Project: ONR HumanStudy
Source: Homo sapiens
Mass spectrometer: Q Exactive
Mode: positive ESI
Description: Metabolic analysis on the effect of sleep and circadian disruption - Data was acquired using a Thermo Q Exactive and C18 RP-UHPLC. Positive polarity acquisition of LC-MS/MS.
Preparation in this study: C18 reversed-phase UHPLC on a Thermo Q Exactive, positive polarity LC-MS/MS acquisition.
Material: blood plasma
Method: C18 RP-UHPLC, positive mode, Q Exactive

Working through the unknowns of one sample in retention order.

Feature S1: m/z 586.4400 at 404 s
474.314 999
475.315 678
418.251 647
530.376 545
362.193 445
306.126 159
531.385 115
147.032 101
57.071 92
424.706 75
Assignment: Ion C36H61NO3P+, likely [M+H]+ of C36H60NO3P; structure open. Likely class: Benzene and substituted derivatives. (p = 0.82).
Peak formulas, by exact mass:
- 531.385 C32H54NO3P+•
- 530.376 C32H53NO3P+ (C4H8 lost)
- 474.314 C28H45NO3P+
- 418.251 C24H37NO3P+
- 306.126 C16H21NO3P+
- 57.071 C4H9+
Candidates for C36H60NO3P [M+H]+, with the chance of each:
- CCCCN(CCCC)P(=O)(Oc1ccc(C(C)(C)C)cc1C(C)(C)C)Oc1ccc(C(C)(C)C)cc1C(C)(C)C (in silico) (11%)
- CC(C)(C)c1cc(C(C)(C)C)c(OP(N)(=O)Oc2c(C(C)(C)C)cc(C(C)(C)C)cc2C(C)(C)C)c(C(C)(C)C)c1 (in silico) (3%)
- not listed (86%)

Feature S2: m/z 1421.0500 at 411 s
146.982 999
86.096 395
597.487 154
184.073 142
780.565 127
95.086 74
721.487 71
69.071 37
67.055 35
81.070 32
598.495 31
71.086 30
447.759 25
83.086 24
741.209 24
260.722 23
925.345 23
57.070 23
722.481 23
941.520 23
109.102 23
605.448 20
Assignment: Low-mass fragments fit 95.086 C7H11+, 86.096 C5H12N+. No confident formula. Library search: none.

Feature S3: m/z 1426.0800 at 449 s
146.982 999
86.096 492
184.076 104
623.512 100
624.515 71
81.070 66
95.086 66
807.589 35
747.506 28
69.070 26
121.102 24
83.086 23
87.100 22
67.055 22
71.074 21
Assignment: Low-mass fragments fit 95.086 C7H11+, 86.096 C5H12N+, 81.070 C6H9+. No confident formula. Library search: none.
